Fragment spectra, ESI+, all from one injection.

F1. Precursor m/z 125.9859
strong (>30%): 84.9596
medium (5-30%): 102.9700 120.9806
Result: Likely calcium adduct ion: CaC3H4NO2+. (p = 0.65). Retention time: 5.6 min.

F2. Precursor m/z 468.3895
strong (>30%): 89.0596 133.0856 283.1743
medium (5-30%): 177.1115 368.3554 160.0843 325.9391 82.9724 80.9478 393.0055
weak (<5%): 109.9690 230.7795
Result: Ion C24H54NO7+, likely [M+NH4]+ of C24H50O7; structure open. (p = 0.88). Retention time: 5.7 min.
Structure candidates for C24H50O7 [M+NH4]+, most likely first: Hexaethylene glycol monododecyl ether, CCCCCCCCCCCCOCCOCCOCCOCCOCCOCCO, p=15% | CCCCCCCCCCC(C)OCCOCCOCCOCCOCCOCCO (in silico), p=5% | CCCCCCCC(CCCC)OCCOCCOCCOCCOCCOCCO, p=4% | not listed, p=76%
Assigned peaks: 283.1743 = C12H27O7+

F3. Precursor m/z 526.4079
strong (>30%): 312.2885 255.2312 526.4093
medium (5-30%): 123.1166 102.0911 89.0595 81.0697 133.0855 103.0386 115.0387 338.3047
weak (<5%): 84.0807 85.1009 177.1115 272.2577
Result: Tentative formulas, best first: C30H56NO6+, score 0.90. Under C30H56NO6+: fragment formulas: 338.3047 C21H40NO2+, 312.2885 C19H38NO2+, 255.2312 C16H31O2+, 123.1166 C9H15+, 115.0387 C5H7O3+, 103.0386 C4H7O3+, 81.0697 C6H9+. Retention time: 5.8 min.

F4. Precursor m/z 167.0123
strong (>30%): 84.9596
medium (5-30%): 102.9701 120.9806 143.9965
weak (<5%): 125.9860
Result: Reads as inorganic or metal-containing ion. (p = 0.80). Retention time: 5.8 min.

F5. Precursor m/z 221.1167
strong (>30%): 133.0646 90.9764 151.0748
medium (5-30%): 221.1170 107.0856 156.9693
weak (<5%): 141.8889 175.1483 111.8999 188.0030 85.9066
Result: The ion is C13H17O3+. A better scan would help confirm this. (p = 0.98). Retention time: 5.8 min.
Structure candidates for C13H16O3 [M+H]+, most likely first: Cc1ccc(C(=O)OCC=CCO)c(C)c1 (in silico), p=4% | Cc1cccc(C(=O)OCC=CCO)c1C (in silico), p=3% | CCc1ccc(C(=O)OCC=CCO)cc1, p=3% | not listed, p=90%
Assigned peaks: 221.1170 = C13H17O3+ precursor | 151.0748 = C9H11O2+ (loss of C4H6O) | 133.0646 = C9H9O+ (loss of C4H8O2) | 107.0856 = C8H11+

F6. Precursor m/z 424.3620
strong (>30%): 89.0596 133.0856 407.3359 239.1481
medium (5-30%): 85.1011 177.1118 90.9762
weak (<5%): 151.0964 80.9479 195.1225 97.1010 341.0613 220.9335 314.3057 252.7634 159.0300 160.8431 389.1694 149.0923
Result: Likely Laureth-5, CCCCCCCCCCCCOCCOCCOCCOCCOCCO or a close isomer (C22H46O6, [M+NH4]+). (p = 0.80). Retention time: 5.8 min.
Structure candidates for C22H46O6 [M+NH4]+, most likely first: Laureth-5, CCCCCCCCCCCCOCCOCCOCCOCCOCCO, p=80% | not listed, p=20%
Assigned peaks: 407.3359 = C22H47O6+ (loss of NH3) | 239.1481 = C10H23O6+ | 151.0964 = C6H15O4+ | 85.1011 = C6H13+

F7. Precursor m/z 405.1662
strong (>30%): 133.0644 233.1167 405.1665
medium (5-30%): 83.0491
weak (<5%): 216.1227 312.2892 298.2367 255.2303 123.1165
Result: Ion formula probably C23H26NaO5+. A better scan would help confirm this. (p = 0.70). Retention time: 5.6 min.
Structure candidates for C23H26O5 [M+Na]+, most likely first: COc1ccc(C2CC(=O)c3c(OC)cc(OC)c(CC=C(C)C)c3O2)cc1, p=13% | not listed, p=87%
Assigned peaks: 405.1665 = C23H26NaO5+ precursor | 233.1167 = C14H17O3+ | 133.0644 = C9H9O+ | 83.0491 = C5H7O+

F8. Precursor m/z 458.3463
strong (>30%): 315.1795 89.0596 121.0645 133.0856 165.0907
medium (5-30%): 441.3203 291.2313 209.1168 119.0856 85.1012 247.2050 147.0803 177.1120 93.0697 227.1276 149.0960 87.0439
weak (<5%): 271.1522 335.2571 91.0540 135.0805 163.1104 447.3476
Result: Tentatively CCCCCCCCCc1ccc(OCCOCCOCCOCCOCCO)cc1 or a related isomer (C25H44O6, [M+NH4]+). (p = 0.51). Retention time: 5.6 min.
Structure candidates for C25H44O6 [M+NH4]+, most likely first: CCCCCCC(C)(C)c1ccc(OCCOCCOCCOCCOCCO)cc1, p=28% | CCCCCCCCCc1ccc(OCCOCCOCCOCCOCCO)cc1, p=14% | not listed, p=58%
Assigned peaks: 441.3203 = C25H45O6+ (loss of NH3) | 315.1795 = C16H27O6+ | 247.2050 = C17H27O+ | 227.1276 = C12H19O4+ | 209.1168 = C12H17O3+ | 165.0907 = C10H13O2+ | 149.0960 = C10H13O+ | 147.0803 = C10H11O+ | 121.0645 = C8H9O+ | 119.0856 = C9H11+ | 93.0697 = C7H9+ | 87.0439 = C4H7O2+ | 85.1012 = C6H13+

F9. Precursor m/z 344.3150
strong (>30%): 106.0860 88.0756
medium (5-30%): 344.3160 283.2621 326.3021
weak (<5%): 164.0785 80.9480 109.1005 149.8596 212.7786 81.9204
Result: Likely N,N-bis(2-hydroxyethyl)hexadecanamide, CCCCCCCCCCCCCCCC(=O)N(CCO)CCO or a close isomer (C20H41NO3, [M+H]+). (p = 0.78). Retention time: 5.7 min.
Structure candidates for C20H41NO3 [M+H]+, most likely first: N,N-bis(2-hydroxyethyl)hexadecanamide, CCCCCCCCCCCCCCCC(=O)N(CCO)CCO, p=78% | not listed, p=22%
Assigned peaks: 344.3160 = C20H42NO3+ precursor | 283.2621 = C18H35O2+ (loss of C2H7NO) | 106.0860 = C4H12NO2+ | 88.0756 = C4H10NO+

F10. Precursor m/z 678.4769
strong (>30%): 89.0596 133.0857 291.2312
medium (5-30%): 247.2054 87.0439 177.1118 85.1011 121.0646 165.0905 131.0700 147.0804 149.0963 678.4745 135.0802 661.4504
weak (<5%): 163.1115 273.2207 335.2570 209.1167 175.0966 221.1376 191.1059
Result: Tentatively CCCCCCCCCc1ccc(OCCOCCOCCOCCOCCOCCOCCOCCOCCOCCO)cc1 or a related isomer (C35H64O11, [M+NH4]+). (p = 0.52). Retention time: 5.6 min.
Structure candidates for C35H64O11 [M+NH4]+, most likely first: CCCCCCCCCc1ccc(OCCOCCOCCOCCOCCOCCOCCOCCOCCOCCO)cc1, p=18% | CCCCCCC(C)(C)c1ccc(OCCOCCOCCOCCOCCOCCOCCOCCOCCOCCO)cc1, p=14% | CC(C)CC(C)CC(C)c1ccc(OCCOCCOCCOCCOCCOCCOCCOCCOCCOCCO)cc1, p=6% | not listed, p=62%
Assigned peaks: 678.4745 = C35H68NO11+ precursor | 661.4504 = C35H65O11+ (loss of NH3) | 291.2312 = C19H31O2+ | 273.2207 = C19H29O+ | 247.2054 = C17H27O+ | 177.1118 = C8H17O4+ | 165.0905 = C10H13O2+ | 163.1115 = C11H15O+ | 149.0963 = C10H13O+ | 147.0804 = C10H11O+ | 135.0802 = C9H11O+ | 133.0857 = C6H13O3+ | 131.0700 = C6H11O3+ | 121.0646 = C8H9O+ | 89.0596 = C4H9O2+ | 87.0439 = C4H7O2+ | 85.1011 = C6H13+

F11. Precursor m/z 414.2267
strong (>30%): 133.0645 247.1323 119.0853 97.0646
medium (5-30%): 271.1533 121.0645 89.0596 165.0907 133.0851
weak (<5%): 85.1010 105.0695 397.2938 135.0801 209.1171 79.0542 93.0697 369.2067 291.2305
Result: Ion C24H32NO5+, likely [M+NH4]+ of C24H28O5; structure open. Class: Benzene and substituted derivatives. (p = 0.72). Retention time: 5.7 min.
Assigned peaks: 271.1533 = C14H23O5+ | 247.1323 = C15H19O3+ | 165.0907 = C10H13O2+ | 133.0645 = C9H9O+ | 121.0645 = C8H9O+ | 119.0853 = C9H11+ | 105.0695 = C8H9+ | 97.0646 = C6H9O+ | 85.1010 = C6H13+

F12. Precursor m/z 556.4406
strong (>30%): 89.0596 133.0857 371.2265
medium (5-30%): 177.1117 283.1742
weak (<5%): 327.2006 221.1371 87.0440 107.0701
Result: Likely Octaethylene glycol monododecyl ether, CCCCCCCCCCCCOCCOCCOCCOCCOCCOCCOCCOCCO or a close isomer (C28H58O9, [M+NH4]+). (p = 0.75). Retention time: 5.7 min.
Structure candidates for C28H58O9 [M+NH4]+, most likely first: Octaethylene glycol monododecyl ether, CCCCCCCCCCCCOCCOCCOCCOCCOCCOCCOCCOCCO, p=75% | not listed, p=25%
Assigned peaks: 371.2265 = C16H35O9+ | 327.2006 = C14H31O8+ | 283.1742 = C12H27O7+ | 221.1371 = C10H21O5+ | 177.1117 = C8H17O4+ | 133.0857 = C6H13O3+ | 89.0596 = C4H9O2+

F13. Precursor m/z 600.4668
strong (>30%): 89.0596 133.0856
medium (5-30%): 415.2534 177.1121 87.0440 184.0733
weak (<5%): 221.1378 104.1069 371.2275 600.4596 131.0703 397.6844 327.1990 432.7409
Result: Likely Polidocanol, CCCCCCCCCCCCOCCOCCOCCOCCOCCOCCOCCOCCOCCO or a close isomer (C30H62O10, [M+NH4]+). Class: Organooxygen compounds. (p = 0.86). Retention time: 5.7 min.
Structure candidates for C30H62O10 [M+NH4]+, most likely first: Polidocanol, CCCCCCCCCCCCOCCOCCOCCOCCOCCOCCOCCOCCOCCO, p=86% | not listed, p=14%
Assigned peaks: 415.2534 = C18H39O10+ | 177.1121 = C8H17O4+ | 133.0856 = C6H13O3+ | 89.0596 = C4H9O2+ | 87.0440 = C4H7O2+

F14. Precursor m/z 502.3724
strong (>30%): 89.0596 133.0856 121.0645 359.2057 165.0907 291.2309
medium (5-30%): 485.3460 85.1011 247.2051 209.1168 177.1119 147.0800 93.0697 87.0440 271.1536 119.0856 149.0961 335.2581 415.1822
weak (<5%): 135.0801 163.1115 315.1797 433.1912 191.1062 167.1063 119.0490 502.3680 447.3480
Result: Tentatively CCCCCCCCCc1ccc(OCCOCCOCCOCCOCCOCCO)cc1 or a related isomer (C27H48O7, [M+NH4]+). (p = 0.51). Retention time: 5.6 min.
Structure candidates for C27H48O7 [M+NH4]+, most likely first: CCCCCCC(C)(C)c1ccc(OCCOCCOCCOCCOCCOCCO)cc1, p=21% | CCCCCCCCCc1ccc(OCCOCCOCCOCCOCCOCCO)cc1, p=14% | not listed, p=65%
Assigned peaks: 502.3680 = C27H52NO7+ precursor | 485.3460 = C27H49O7+ (loss of NH3) | 359.2057 = C18H31O7+ | 271.1536 = C14H23O5+ | 247.2051 = C17H27O+ | 209.1168 = C12H17O3+ | 165.0907 = C10H13O2+ | 163.1115 = C11H15O+ | 149.0961 = C10H13O+ | 147.0800 = C10H11O+ | 135.0801 = C9H11O+ | 121.0645 = C8H9O+ | 119.0856 = C9H11+ | 93.0697 = C7H9+ | 87.0440 = C4H7O2+ | 85.1011 = C6H13+

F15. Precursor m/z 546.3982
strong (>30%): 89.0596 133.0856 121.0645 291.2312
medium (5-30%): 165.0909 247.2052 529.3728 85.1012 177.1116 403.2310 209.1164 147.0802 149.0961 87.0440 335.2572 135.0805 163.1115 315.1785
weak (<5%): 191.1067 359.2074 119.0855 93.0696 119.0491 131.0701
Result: Tentatively CCCCCCCCCc1ccc(OCCOCCOCCOCCOCCOCCOCCO)cc1 or a related isomer (C29H52O8, [M+NH4]+). (p = 0.52). Retention time: 5.6 min.
Structure candidates for C29H52O8 [M+NH4]+, most likely first: CCCCCCCCCc1ccc(OCCOCCOCCOCCOCCOCCOCCO)cc1, p=22% | CCCCCCC(C)(C)c1ccc(OCCOCCOCCOCCOCCOCCOCCO)cc1, p=18% | not listed, p=60%
Assigned peaks: 529.3728 = C29H53O8+ (loss of NH3) | 403.2310 = C20H35O8+ | 315.1785 = C16H27O6+ | 291.2312 = C19H31O2+ | 247.2052 = C17H27O+ | 209.1164 = C12H17O3+ | 165.0909 = C10H13O2+ | 163.1115 = C11H15O+ | 149.0961 = C10H13O+ | 147.0802 = C10H11O+ | 135.0805 = C9H11O+ | 121.0645 = C8H9O+ | 87.0440 = C4H7O2+ | 85.1012 = C6H13+

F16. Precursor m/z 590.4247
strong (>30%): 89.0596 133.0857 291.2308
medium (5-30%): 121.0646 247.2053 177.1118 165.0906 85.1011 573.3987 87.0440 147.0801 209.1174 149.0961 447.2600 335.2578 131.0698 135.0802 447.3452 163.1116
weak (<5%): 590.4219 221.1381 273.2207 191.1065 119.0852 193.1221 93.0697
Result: Tentatively CCCCCCCCCc1ccc(OCCOCCOCCOCCOCCOCCOCCOCCO)cc1 or a related isomer (C31H56O9, [M+NH4]+). (p = 0.52). Retention time: 5.6 min.
Structure candidates for C31H56O9 [M+NH4]+, most likely first: CCCCCCCCCc1ccc(OCCOCCOCCOCCOCCOCCOCCOCCO)cc1, p=30% | CCCCCCC(C)(C)c1ccc(OCCOCCOCCOCCOCCOCCOCCOCCO)cc1, p=20% | not listed, p=50%
Assigned peaks: 590.4219 = C31H60NO9+ precursor | 573.3987 = C31H57O9+ (loss of NH3) | 447.3452 = C28H47O4+ | 291.2308 = C19H31O2+ | 273.2207 = C19H29O+ | 247.2053 = C17H27O+ | 209.1174 = C12H17O3+ | 165.0906 = C10H13O2+ | 163.1116 = C11H15O+ | 149.0961 = C10H13O+ | 147.0801 = C10H11O+ | 135.0802 = C9H11O+ | 131.0698 = C6H11O3+ | 121.0646 = C8H9O+ | 87.0440 = C4H7O2+ | 85.1011 = C6H13+

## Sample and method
Organism: Homo sapiens
Mass spectrometer: Q Exactive
Preparation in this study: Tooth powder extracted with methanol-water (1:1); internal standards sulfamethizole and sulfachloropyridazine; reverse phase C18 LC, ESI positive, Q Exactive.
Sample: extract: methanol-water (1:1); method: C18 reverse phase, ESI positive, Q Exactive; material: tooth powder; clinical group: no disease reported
Data set: phase2 1000 teeth
